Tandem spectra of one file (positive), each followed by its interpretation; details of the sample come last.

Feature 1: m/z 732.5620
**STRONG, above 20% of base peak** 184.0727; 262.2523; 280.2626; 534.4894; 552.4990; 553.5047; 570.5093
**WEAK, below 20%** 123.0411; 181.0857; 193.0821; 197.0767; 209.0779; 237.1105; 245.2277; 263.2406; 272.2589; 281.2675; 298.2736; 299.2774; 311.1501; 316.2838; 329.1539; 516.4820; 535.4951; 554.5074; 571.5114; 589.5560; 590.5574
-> Precursor loses C6H10O5 to 570.5093, C6H12O6 to 552.4990. Retention 9.5 min.

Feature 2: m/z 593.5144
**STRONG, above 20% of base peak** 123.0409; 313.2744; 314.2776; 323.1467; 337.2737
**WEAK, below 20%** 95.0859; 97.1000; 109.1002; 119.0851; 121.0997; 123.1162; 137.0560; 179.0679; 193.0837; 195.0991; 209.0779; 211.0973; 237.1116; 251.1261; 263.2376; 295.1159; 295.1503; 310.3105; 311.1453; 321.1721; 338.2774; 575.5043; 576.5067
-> Likely formula C37H68O5 ([M+H]+, ion C37H69O5+). Class: Glycerolipids. (p = 0.96). Retention 10.5 min.
Peaks: 95.0859 = C7H11+; 97.1000 = C7H13+; 109.1002 = C8H13+; 119.0851 = C9H11+; 121.0997 = C9H13+; 123.1162 = C9H15+; 193.0837 = C11H13O3+; 195.0991 = C11H15O3+; 211.0973 = C11H15O4+; 237.1116 = C13H17O4+; 251.1261 = C14H19O4+; 263.2376 = C18H31O+; 313.2744 = C19H37O3+; 337.2737 = C21H37O3+; 575.5043 = C37H67O4+ (loss of H2O)

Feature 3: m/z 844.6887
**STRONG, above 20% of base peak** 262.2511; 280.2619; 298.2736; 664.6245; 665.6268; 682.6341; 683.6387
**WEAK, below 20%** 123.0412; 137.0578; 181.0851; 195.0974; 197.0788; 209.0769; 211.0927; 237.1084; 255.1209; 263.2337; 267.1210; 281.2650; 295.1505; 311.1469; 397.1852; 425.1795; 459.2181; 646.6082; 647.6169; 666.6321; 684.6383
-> Likely formula C48H93NO10 ([M+H]+, ion C48H94NO10+). Class: Sphingolipids. (p = 0.83). Retention 11.9 min.
Peaks: 137.0578 = C8H9O2+; 181.0851 = C10H13O3+; 197.0788 = C10H13O4+; 255.1209 = C13H19O5+; 262.2511 = C18H32N+; 263.2337 = C18H31O+; 267.1210 = C14H19O5+; 280.2619 = C18H34NO+; 295.1505 = C16H23O5+; 298.2736 = C18H36NO2+; 311.1469 = C16H23O6+; 397.1852 = C20H29O8+; 646.6082 = C42H80NO3+; 664.6245 = C42H82NO4+; 682.6341 = C42H84NO5+

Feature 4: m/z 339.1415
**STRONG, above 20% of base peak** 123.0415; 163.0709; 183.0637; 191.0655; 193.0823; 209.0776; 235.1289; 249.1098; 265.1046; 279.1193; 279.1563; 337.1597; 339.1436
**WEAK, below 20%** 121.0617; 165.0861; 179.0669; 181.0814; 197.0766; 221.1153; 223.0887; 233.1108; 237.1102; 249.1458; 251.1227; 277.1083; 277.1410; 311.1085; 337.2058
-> Ion formula probably C15H24NaO7+. This ion alone may not settle the call. (p = 0.52). Retention 12.7 min.
Peaks: 121.0617 = C6H10NaO+; 123.0415 = C5H8NaO2+; 163.0709 = C8H12NaO2+; 179.0669 = C8H12NaO3+; 181.0814 = C8H14NaO3+; 191.0655 = C9H12NaO3+; 193.0823 = C9H14NaO3+; 197.0766 = C8H14NaO4+; 209.0776 = C9H14NaO4+; 235.1289 = C12H20NaO3+; 251.1227 = C12H20NaO4+ (loss of C3H4O3); 277.1410 = C14H22NaO4+ (loss of CH2O3); 279.1193 = C13H20NaO5+ (loss of C2H4O2); 311.1085 = C13H20NaO7+ (loss of C2H4); 339.1436 = C15H24NaO7+ (precursor)

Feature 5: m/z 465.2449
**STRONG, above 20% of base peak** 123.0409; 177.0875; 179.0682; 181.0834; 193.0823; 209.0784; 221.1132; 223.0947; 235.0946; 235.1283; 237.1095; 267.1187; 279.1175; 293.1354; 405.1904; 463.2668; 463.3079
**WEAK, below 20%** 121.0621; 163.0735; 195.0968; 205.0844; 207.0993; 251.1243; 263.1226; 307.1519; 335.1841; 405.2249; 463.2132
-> Precursor loses C2H4O2 to 405.2249. Formula candidates: C23H38NaO8+, score 0.11. Retention 12.8 min.

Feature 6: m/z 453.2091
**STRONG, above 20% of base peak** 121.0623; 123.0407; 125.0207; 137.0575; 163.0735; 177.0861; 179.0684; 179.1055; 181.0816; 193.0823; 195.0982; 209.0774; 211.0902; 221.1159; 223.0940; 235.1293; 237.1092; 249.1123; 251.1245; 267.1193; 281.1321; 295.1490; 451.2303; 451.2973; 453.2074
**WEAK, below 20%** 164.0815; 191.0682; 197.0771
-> Likely formula C21H34O9 ([M+Na]+, ion C21H34NaO9+). (p = 0.76). Retention 12.8 min.
Peaks: 121.0623 = C6H10NaO+; 123.0407 = C5H8NaO2+; 125.0207 = C4H6NaO3+; 137.0575 = C6H10NaO2+; 179.1055 = C11H15O2+; 181.0816 = C8H14NaO3+; 193.0823 = C9H14NaO3+; 195.0982 = C9H16NaO3+; 197.0771 = C8H14NaO4+; 209.0774 = C9H14NaO4+; 235.1293 = C12H20NaO3+; 249.1123 = C14H17O4+; 251.1245 = C12H20NaO4+; 295.1490 = C14H24NaO5+; 453.2074 = C21H34NaO9+ (precursor)

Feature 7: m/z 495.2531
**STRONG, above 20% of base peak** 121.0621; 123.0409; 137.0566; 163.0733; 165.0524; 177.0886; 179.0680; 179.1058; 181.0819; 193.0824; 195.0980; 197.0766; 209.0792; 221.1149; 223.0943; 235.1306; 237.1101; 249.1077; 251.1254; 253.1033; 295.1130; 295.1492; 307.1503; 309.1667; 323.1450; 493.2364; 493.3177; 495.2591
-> Formula candidates: C24H40NaO9+, score 0.09. Retention 12.9 min.

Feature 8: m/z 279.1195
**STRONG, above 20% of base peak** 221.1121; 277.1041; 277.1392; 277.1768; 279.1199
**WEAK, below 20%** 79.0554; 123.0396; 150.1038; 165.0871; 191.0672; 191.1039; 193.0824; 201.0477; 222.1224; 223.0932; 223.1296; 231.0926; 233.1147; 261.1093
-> Precursor loses H2O to 261.1093, CH2O2 to 233.1147. Retention 13.1 min.

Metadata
Source given for the study: Homo sapiens
Instrument: maXis
Run details: extract: ethanol; method: C18 RP-UHPLC, positive polarity, Bruker maXis Impact; material: chili.pepper
Study: CIAO C18-LC-MS/MS Positive Polarity
MassIVE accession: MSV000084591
